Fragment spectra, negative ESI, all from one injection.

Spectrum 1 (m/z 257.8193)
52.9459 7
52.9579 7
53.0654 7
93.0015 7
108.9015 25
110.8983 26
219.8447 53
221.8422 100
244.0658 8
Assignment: Likely inorganic or metal-containing ion. The spectrum may be mixed. Retention time: 4.3 min. Collision energy 35.

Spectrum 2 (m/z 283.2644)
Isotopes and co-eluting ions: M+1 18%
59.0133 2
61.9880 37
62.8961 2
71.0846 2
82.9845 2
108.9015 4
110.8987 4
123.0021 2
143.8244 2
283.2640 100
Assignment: Tentative composition C18H35O2-. Retention time: 4.3 min. Collision energy 35.

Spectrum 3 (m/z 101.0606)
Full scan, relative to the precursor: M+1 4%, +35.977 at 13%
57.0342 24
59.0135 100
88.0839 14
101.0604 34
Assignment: Likely formula C5H10O2 ([M-H]-, ion C5H9O2-). A better scan would help confirm this. Retention time: 4.3 min. Collision energy 35.
Candidates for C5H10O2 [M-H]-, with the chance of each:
  isovalerate, CC(C)CC(=O)O: 0.25
  Propyl acetate, CCCOC(C)=O: 0.09
  Isopropyl acetate, CC(=O)OC(C)C: 0.06
  Pivalic acid, CC(C)(C)C(=O)O: 0.04
  Methyl isobutyrate, COC(=O)C(C)C: 0.03
  none of these: 0.53
Fragment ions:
  57.0342 C3H5O- (C2H4O lost)
  59.0135 C2H3O2- (C3H6 lost)
  101.0604 C5H9O2- precursor

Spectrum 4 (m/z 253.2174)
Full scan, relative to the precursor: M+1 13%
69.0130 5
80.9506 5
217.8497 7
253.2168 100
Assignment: Tentative composition C16H29O2-. Retention time: 4.3 min. Collision energy 35.

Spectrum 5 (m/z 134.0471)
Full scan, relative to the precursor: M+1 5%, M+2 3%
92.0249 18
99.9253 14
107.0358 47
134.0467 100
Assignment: [M-H]- of C5H5N5, probably Adenine, Nc1nc[nH]c2ncnc1-2. Retention time: 4.3 min. Collision energy 35.
Candidates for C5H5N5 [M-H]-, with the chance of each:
  Adenine, Nc1nc[nH]c2ncnc1-2: 0.75
  none of these: 0.25
Fragment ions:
  92.0249 C4H2N3- (CH2N2 lost)
  107.0358 C4H3N4- (HCN lost)
  134.0467 C5H4N5- precursor

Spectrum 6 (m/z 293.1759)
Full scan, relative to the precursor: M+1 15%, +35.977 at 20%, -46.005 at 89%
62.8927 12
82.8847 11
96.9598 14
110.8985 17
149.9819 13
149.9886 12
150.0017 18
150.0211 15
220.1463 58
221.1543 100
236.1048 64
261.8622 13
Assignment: Ion formula C17H25O4-; adduct and structure open. A better scan would help confirm this. Retention time: 4.3 min. Collision energy 35.
Fragment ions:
  220.1463 C14H20O2-•
  221.1543 C14H21O2- (C3H4O2 lost)
  236.1048 C13H16O4-•

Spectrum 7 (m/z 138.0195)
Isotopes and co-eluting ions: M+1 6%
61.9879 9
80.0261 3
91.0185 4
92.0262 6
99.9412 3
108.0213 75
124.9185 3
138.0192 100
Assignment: Ion formula C6H4NO3-; adduct and structure open. Retention time: 4.3 min. Collision energy 35.

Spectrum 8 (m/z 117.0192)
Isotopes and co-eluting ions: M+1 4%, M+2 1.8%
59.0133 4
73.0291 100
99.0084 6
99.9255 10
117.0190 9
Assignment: [M-H]- of C4H6O4, probably Succinic acid, O=C(O)CCC(=O)O. Retention time: 4.3 min. Collision energy 35.
Candidates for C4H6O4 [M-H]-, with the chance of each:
  Succinic acid, O=C(O)CCC(=O)O: 0.74
  none of these: 0.26
Fragment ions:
  73.0291 C3H5O2- (CO2 lost)
  99.0084 C4H3O3- (H2O lost)
  117.0190 C4H5O4- precursor

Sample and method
Sample origin: Vibrio cholerae
MS platform: Thermo Fusion Orbitrap
This injection: strain: N16961 background; material: bacterial cells; method: hilic neg; factor: mutanat; sample source: Bacterial origin
Study: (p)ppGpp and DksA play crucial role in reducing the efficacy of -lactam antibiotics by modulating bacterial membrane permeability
